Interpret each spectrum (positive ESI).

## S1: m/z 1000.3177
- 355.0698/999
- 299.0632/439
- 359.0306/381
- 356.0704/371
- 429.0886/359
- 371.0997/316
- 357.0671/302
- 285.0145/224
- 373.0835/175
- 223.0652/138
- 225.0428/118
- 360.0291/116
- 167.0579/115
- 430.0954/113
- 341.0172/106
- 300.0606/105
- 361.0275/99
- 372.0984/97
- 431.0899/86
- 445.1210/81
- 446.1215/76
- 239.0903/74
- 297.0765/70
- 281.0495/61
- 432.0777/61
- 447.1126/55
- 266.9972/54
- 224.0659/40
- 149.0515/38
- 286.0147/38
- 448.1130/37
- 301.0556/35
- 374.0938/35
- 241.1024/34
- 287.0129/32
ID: Reads as siloxane background ion. Confidence 0.95. Eluted at 984 s.

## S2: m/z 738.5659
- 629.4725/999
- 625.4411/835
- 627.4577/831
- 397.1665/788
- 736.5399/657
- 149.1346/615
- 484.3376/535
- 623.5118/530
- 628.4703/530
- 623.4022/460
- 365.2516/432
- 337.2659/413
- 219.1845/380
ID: Best ion formula, uncertain: C39H81NO9P+. Another ion of the same compound would help confirm this. Confidence 0.60. Eluted at 877 s.
Assigned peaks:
484.3376 C23H51NO7P+
625.4411 C32H66O9P+
627.4577 C32H68O9P+
629.4725 C32H70O9P+

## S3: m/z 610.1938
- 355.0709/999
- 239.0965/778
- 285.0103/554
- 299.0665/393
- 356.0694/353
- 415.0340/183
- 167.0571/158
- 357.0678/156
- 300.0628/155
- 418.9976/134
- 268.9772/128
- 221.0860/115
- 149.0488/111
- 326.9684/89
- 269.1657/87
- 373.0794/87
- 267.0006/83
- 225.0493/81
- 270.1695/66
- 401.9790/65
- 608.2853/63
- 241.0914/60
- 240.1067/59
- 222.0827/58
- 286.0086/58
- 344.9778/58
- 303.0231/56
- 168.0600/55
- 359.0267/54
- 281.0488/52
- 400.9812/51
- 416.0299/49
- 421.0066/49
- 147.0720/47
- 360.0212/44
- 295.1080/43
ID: Reads as siloxane background ion. A better scan would help confirm this. Confidence 0.91. Eluted at 872 s.

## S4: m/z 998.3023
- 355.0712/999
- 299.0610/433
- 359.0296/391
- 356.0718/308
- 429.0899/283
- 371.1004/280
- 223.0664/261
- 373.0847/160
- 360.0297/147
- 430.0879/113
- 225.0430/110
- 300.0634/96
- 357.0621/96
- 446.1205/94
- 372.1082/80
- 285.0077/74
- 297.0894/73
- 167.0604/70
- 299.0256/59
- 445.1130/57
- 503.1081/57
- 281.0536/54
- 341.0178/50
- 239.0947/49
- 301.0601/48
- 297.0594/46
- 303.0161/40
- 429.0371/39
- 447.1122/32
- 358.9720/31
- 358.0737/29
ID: Reads as siloxane background ion. Confidence 0.95. Eluted at 982 s.

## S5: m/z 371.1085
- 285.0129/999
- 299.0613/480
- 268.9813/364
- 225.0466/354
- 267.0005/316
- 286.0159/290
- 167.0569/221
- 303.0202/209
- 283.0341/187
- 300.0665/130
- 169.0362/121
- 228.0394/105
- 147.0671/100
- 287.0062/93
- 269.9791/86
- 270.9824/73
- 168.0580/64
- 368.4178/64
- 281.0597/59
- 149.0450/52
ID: Reads as siloxane background ion. Confidence 0.95. Eluted at 867 s.

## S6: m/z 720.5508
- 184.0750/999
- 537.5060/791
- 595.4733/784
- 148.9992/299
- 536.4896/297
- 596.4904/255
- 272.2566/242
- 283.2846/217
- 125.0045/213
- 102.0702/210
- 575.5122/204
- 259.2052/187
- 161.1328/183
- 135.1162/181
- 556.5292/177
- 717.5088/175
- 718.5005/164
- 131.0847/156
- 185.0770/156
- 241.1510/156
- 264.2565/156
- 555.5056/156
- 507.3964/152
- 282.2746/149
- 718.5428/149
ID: Probably PC 31:0, C39H78NO8P, as [M+H]+. Confidence 0.76. Eluted at 879 s.
Assigned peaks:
131.0847 C10H11+
135.1162 C10H15+
148.9992 C4H6O4P+
161.1328 C12H17+
259.2052 C18H27O+
272.2566 C16H34NO2+
537.5060 C38H65O+
556.5292 C34H70NO4+
575.5122 C34H72O4P+
595.4733 C32H68O7P+

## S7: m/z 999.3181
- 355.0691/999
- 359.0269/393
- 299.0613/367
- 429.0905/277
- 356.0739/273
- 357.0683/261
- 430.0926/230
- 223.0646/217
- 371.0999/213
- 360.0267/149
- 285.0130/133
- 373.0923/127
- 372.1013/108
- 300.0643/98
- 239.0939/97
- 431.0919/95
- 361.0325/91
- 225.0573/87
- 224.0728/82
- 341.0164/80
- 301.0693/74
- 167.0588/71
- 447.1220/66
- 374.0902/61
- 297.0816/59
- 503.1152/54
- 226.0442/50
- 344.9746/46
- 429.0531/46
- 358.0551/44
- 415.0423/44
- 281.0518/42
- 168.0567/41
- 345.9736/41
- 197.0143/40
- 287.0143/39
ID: Reads as siloxane background ion. Confidence 0.95. Eluted at 982 s.

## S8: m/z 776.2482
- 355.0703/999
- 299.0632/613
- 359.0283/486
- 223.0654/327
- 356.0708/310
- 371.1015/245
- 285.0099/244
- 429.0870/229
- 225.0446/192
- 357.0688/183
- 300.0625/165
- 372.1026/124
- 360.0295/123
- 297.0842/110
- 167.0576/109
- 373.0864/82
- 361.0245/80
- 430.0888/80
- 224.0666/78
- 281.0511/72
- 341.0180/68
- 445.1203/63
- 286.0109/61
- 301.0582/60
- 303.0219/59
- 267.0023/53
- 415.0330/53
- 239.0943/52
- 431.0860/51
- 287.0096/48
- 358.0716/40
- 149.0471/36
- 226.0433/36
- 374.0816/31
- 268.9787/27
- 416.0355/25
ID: Reads as siloxane background ion. Confidence 0.95. Eluted at 924 s.

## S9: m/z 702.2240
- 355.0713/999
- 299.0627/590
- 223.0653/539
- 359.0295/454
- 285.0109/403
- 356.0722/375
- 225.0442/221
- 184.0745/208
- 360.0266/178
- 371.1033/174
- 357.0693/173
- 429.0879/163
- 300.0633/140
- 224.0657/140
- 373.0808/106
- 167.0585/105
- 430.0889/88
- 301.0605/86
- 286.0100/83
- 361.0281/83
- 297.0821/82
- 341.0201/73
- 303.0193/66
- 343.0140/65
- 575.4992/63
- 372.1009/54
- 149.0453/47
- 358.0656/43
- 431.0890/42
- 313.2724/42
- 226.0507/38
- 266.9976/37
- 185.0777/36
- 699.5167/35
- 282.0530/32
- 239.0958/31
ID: Reads as siloxane background ion. Confidence 0.95. Eluted at 865 s.

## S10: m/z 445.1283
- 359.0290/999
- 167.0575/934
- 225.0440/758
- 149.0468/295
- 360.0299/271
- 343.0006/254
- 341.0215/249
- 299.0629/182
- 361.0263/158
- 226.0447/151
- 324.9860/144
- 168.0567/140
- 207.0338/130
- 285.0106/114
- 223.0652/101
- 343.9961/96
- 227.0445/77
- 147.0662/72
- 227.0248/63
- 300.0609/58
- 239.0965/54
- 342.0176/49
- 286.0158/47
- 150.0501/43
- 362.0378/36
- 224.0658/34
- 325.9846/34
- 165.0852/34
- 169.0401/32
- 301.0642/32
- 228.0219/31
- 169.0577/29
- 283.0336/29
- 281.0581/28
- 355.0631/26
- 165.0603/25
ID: Reads as siloxane background ion. Confidence 0.95. Eluted at 867 s.

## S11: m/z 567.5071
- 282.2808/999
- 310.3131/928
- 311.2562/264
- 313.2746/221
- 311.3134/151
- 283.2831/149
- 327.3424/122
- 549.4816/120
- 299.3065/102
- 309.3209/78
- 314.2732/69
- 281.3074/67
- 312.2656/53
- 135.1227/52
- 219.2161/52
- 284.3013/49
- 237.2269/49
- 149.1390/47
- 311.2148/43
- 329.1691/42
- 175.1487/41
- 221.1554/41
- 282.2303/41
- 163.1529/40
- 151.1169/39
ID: The ion is C35H67O5+. Some main peaks are unassigned, so the spectrum may be mixed. Eluted at 923 s.

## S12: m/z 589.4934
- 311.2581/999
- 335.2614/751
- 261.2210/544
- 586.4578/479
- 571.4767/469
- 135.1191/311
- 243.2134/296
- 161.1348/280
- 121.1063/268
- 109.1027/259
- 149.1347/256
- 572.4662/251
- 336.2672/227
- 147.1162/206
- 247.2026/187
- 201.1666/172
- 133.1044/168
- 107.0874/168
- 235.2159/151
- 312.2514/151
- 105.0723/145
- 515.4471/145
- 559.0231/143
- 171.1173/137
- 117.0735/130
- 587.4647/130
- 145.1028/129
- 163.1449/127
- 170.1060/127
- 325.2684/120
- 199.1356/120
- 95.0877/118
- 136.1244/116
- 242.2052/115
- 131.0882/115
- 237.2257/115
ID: Best ion formula, uncertain: C36H65N2O4+. Confidence 0.56. Eluted at 833 s.
Assigned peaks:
109.1027 C8H13+
145.1028 C11H13+
147.1162 C11H15+
163.1449 C7H19N2O2+
171.1173 C13H15+
235.2159 C15H27N2+
243.2134 C18H27+
261.2210 C18H29O+
311.2581 C19H35O3+
312.2514 C18H34NO3+
335.2614 C21H35O3+
515.4471 C34H59O3+
571.4767 C36H63N2O3+
572.4662 C36H62NO4+

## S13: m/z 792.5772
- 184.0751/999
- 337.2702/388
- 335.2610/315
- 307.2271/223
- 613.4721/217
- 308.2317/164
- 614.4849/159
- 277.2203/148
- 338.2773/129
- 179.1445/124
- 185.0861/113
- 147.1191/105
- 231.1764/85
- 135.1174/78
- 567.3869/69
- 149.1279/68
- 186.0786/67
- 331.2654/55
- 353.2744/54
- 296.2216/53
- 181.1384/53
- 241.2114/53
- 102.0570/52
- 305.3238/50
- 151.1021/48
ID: Best ion formula, uncertain: C42H83NO10P+. Confidence 0.66. Eluted at 829 s.
Assigned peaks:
135.1174 C10H15+
179.1445 C12H19O+
231.1764 C16H23O+
296.2216 C17H30NO3+
307.2271 C19H31O3+
308.2317 C15H35NO3P+
331.2654 C22H35O2+
337.2702 C21H37O3+
614.4849 C35H69NO5P+

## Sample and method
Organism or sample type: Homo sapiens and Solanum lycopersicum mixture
MS platform: maXis
Preparation in this study: Extraction in 70/30 MeOH/water, Oasis HLB SPE, resuspension with amitriptyline internal standard. UHPLC on Kinetex C18 or C18 polar columns, Maxis II qTOF, positive mode, triplicate injections.
Extract: 70/30 methanol/water, SPE Oasis HLB
Serum percent: 0
Material: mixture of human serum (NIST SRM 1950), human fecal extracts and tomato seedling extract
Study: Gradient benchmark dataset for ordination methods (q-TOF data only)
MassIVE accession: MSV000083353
